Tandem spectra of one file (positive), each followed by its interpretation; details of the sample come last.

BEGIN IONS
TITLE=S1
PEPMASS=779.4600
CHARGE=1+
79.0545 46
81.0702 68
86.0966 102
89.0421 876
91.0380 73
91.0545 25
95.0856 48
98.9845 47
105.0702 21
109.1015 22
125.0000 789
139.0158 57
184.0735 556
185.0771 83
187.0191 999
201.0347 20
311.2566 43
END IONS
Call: Low-mass fragments fit 86.0966 C5H12N+, 81.0702 C6H9+. No formula scored well. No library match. Retention 354 s.

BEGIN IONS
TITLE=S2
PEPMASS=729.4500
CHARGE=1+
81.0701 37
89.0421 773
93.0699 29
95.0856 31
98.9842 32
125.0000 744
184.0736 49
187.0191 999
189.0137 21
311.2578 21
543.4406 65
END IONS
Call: Best ion formula, uncertain: C42H66O8P+. Another ion of the same compound would help confirm this. Retention 352 s.

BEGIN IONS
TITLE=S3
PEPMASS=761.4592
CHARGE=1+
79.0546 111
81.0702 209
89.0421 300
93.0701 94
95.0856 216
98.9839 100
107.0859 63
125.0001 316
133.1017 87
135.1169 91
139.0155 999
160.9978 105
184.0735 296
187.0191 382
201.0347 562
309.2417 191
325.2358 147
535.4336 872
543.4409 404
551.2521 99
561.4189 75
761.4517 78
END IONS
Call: Low-mass fragments fit 135.1169 C10H15+, 133.1017 C10H13+, 107.0859 C8H11+, 95.0856 C7H11+, 93.0701 C7H9+, 81.0702 C6H9+, 79.0546 C6H7+. No formula scored well. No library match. Retention 357 s.

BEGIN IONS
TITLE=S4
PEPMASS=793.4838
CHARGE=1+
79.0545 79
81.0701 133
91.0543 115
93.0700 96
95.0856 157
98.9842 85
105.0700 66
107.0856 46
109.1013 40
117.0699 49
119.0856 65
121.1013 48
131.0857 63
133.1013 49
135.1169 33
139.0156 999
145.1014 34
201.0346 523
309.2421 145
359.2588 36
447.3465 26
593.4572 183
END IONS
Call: Low-mass fragments fit 131.0857 C10H11+, 119.0856 C9H11+, 105.0700 C8H9+, 95.0856 C7H11+, 93.0700 C7H9+, 91.0543 C7H7+, 81.0701 C6H9+, 79.0545 C6H7+. No formula scored well. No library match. Retention 357 s.

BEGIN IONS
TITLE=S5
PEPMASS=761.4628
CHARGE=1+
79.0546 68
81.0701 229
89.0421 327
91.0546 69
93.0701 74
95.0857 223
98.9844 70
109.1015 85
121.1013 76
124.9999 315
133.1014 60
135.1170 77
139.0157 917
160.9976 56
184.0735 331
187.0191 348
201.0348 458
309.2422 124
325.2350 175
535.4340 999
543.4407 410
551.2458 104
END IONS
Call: Low-mass fragments fit 135.1170 C10H15+, 133.1014 C10H13+, 121.1013 C9H13+, 109.1015 C8H13+, 95.0857 C7H11+, 93.0701 C7H9+, 91.0546 C7H7+, 81.0701 C6H9+, 79.0546 C6H7+. No formula scored well. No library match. Retention 356 s.

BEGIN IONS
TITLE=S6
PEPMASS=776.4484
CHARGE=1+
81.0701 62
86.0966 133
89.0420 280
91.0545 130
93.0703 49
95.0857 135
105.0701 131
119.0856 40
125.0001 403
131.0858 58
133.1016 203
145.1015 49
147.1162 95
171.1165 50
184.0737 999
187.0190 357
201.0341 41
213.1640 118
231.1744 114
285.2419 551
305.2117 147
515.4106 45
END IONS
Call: Low-mass fragments fit 171.1165 C13H15+, 133.1016 C10H13+, 131.0858 C10H11+, 105.0701 C8H9+, 95.0857 C7H11+, 91.0545 C7H7+, 86.0966 C5H12N+, 81.0701 C6H9+. No formula scored well. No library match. Retention 368 s.

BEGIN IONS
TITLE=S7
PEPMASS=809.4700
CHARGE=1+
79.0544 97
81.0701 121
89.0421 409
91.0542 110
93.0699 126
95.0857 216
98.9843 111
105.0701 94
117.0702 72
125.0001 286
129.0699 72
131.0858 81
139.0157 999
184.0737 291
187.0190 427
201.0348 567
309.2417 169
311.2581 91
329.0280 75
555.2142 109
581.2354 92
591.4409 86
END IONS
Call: Low-mass fragments fit 131.0858 C10H11+, 129.0699 C10H9+, 117.0702 C9H9+, 105.0701 C8H9+, 95.0857 C7H11+, 93.0699 C7H9+, 91.0542 C7H7+, 81.0701 C6H9+, 79.0544 C6H7+. No formula scored well. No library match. Retention 347 s.

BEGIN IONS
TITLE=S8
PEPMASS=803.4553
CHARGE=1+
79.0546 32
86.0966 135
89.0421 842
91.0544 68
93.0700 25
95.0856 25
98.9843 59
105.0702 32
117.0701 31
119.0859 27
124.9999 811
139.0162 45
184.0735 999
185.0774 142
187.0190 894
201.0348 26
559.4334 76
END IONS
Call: Low-mass fragments fit 91.0544 C7H7+, 86.0966 C5H12N+. No formula scored well. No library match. Retention 349 s.

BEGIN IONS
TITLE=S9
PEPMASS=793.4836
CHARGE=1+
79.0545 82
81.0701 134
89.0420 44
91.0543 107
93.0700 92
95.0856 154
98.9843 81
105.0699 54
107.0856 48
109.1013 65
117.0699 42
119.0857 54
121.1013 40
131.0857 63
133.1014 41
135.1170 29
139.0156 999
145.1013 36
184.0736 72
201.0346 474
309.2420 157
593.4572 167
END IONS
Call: Low-mass fragments fit 131.0857 C10H11+, 119.0857 C9H11+, 109.1013 C8H13+, 105.0699 C8H9+, 95.0856 C7H11+, 93.0700 C7H9+, 91.0543 C7H7+, 81.0701 C6H9+, 79.0545 C6H7+. No formula scored well. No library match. Retention 351 s.

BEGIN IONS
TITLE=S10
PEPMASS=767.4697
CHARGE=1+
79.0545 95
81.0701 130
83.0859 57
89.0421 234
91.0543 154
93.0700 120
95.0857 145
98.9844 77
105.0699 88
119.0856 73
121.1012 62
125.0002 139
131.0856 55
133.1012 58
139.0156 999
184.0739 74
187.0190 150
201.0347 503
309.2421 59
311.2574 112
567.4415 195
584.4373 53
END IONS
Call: Low-mass fragments fit 133.1012 C10H13+, 131.0856 C10H11+, 121.1012 C9H13+, 119.0856 C9H11+, 105.0699 C8H9+, 95.0857 C7H11+, 93.0700 C7H9+, 91.0543 C7H7+, 83.0859 C6H11+, 81.0701 C6H9+, 79.0545 C6H7+. Often a marker: 91.0543 (benzyl or tropylium); isomers are possible. No formula scored well. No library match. Retention 346 s.

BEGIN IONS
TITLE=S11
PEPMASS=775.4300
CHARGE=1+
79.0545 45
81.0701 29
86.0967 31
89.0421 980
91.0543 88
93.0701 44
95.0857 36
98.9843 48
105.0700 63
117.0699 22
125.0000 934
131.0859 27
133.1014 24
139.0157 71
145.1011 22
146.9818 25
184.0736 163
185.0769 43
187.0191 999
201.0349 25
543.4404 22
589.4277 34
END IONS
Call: Low-mass fragments fit 105.0700 C8H9+, 91.0543 C7H7+. No formula scored well. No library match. Retention 361 s.

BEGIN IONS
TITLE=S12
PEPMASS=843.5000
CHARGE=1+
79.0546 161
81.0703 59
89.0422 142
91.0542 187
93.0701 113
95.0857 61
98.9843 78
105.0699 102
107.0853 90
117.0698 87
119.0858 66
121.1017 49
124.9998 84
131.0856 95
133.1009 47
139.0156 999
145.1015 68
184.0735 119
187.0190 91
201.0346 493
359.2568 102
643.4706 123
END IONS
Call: Low-mass fragments fit 145.1015 C11H13+, 131.0856 C10H11+, 119.0858 C9H11+, 117.0698 C9H9+, 107.0853 C8H11+, 105.0699 C8H9+, 95.0857 C7H11+, 93.0701 C7H9+, 91.0542 C7H7+, 81.0703 C6H9+, 79.0546 C6H7+. Often a marker: 91.0542 (benzyl or tropylium); isomers are possible. No formula scored well. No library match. Retention 350 s.

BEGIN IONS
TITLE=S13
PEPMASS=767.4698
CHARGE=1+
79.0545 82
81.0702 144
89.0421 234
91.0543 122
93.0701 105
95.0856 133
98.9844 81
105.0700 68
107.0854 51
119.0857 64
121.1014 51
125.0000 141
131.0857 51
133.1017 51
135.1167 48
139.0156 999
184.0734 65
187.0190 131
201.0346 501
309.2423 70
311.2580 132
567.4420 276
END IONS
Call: Low-mass fragments fit 133.1017 C10H13+, 131.0857 C10H11+, 121.1014 C9H13+, 119.0857 C9H11+, 107.0854 C8H11+, 105.0700 C8H9+, 95.0856 C7H11+, 93.0701 C7H9+, 91.0543 C7H7+, 81.0702 C6H9+, 79.0545 C6H7+. No formula scored well. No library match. Retention 352 s.

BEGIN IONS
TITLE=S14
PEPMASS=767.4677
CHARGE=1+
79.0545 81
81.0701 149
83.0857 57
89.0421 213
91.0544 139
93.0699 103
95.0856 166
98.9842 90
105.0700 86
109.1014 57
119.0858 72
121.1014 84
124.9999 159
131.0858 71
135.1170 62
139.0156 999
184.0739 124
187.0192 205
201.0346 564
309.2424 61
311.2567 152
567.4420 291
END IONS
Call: Low-mass fragments fit 135.1170 C10H15+, 131.0858 C10H11+, 121.1014 C9H13+, 119.0858 C9H11+, 109.1014 C8H13+, 105.0700 C8H9+, 95.0856 C7H11+, 93.0699 C7H9+, 91.0544 C7H7+, 83.0857 C6H11+, 81.0701 C6H9+, 79.0545 C6H7+. No formula scored well. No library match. Retention 357 s.

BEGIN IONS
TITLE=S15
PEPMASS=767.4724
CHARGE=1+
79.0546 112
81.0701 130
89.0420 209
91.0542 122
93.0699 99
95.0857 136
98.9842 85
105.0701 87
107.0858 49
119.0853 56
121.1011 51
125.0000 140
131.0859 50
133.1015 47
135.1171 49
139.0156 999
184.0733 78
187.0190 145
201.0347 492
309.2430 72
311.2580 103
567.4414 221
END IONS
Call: Low-mass fragments fit 131.0859 C10H11+, 121.1011 C9H13+, 119.0853 C9H11+, 105.0701 C8H9+, 95.0857 C7H11+, 93.0699 C7H9+, 91.0542 C7H7+, 81.0701 C6H9+, 79.0546 C6H7+. No formula scored well. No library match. Retention 346 s.

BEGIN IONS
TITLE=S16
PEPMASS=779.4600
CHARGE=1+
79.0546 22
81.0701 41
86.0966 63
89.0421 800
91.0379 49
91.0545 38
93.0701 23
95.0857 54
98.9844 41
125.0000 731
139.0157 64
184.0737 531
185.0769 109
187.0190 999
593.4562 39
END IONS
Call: Low-mass fragments fit 95.0857 C7H11+, 86.0966 C5H12N+. No formula scored well. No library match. Retention 353 s.

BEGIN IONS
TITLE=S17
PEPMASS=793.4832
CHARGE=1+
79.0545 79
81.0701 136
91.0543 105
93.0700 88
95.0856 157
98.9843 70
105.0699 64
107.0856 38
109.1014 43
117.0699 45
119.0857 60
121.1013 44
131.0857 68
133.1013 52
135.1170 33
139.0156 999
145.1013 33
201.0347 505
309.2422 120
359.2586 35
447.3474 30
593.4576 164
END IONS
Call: Low-mass fragments fit 133.1013 C10H13+, 131.0857 C10H11+, 119.0857 C9H11+, 105.0699 C8H9+, 95.0856 C7H11+, 93.0700 C7H9+, 91.0543 C7H7+, 81.0701 C6H9+, 79.0545 C6H7+. No formula scored well. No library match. Retention 363 s.

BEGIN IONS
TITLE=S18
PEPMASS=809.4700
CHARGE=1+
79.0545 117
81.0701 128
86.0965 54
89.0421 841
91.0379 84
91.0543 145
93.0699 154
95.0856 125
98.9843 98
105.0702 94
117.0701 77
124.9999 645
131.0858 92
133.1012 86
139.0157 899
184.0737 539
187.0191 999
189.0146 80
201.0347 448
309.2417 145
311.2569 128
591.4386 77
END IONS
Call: Low-mass fragments fit 133.1012 C10H13+, 131.0858 C10H11+, 117.0701 C9H9+, 105.0702 C8H9+, 95.0856 C7H11+, 93.0699 C7H9+, 91.0543 C7H7+, 86.0965 C5H12N+, 81.0701 C6H9+, 79.0545 C6H7+. No formula scored well. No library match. Retention 355 s.

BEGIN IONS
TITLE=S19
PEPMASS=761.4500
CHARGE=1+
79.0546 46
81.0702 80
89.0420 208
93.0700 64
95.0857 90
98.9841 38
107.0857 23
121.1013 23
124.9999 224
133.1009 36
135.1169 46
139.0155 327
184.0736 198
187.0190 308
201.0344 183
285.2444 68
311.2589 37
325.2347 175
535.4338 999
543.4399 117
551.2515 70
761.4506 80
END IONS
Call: A weak lead: SQDG 28:0, C37H70O12S, [M+Na]+. This scan alone may not settle the call. Retention 348 s.
Annotated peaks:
  79.0546 C6H7+
  81.0702 C6H9+
  89.0420 C4H9S+
  93.0700 C7H9+
  95.0857 C7H11+
  135.1169 C10H15+
  184.0736 C9H12O4+•
  325.2347 C17H34NaO4+
  535.4338 C31H60NaO5+
  761.4506 C37H70NaO12S+ (precursor)

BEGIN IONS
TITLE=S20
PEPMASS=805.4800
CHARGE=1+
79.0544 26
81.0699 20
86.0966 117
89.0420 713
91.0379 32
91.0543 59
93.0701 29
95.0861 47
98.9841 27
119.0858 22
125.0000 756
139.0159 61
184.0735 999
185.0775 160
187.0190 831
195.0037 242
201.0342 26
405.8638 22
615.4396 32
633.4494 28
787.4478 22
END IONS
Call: Low-mass fragments fit 91.0543 C7H7+, 86.0966 C5H12N+. No formula scored well. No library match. Retention 359 s.

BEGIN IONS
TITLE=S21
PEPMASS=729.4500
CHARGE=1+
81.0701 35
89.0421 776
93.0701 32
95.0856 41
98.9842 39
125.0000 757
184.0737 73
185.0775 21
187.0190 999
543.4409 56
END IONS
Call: Best ion formula, uncertain: C42H66O8P+. Another ion of the same compound would help confirm this. Retention 358 s.

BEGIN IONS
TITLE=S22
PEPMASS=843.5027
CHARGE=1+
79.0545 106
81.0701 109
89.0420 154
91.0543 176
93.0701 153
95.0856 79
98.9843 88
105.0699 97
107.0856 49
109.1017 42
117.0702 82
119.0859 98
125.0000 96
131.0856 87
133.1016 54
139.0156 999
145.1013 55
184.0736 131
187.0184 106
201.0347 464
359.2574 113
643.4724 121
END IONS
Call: Low-mass fragments fit 145.1013 C11H13+, 133.1016 C10H13+, 131.0856 C10H11+, 119.0859 C9H11+, 117.0702 C9H9+, 105.0699 C8H9+, 95.0856 C7H11+, 93.0701 C7H9+, 91.0543 C7H7+, 81.0701 C6H9+, 79.0545 C6H7+. Often a marker: 91.0543 (benzyl or tropylium); isomers are possible. No formula scored well. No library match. Retention 349 s.

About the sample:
Mass spectrometer: Q-Exactive
Study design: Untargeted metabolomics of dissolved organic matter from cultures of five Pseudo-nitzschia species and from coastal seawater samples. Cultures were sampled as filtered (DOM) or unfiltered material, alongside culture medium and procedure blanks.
Run type: blank
Data set: Pseudonitzschia Metabolomes
Repository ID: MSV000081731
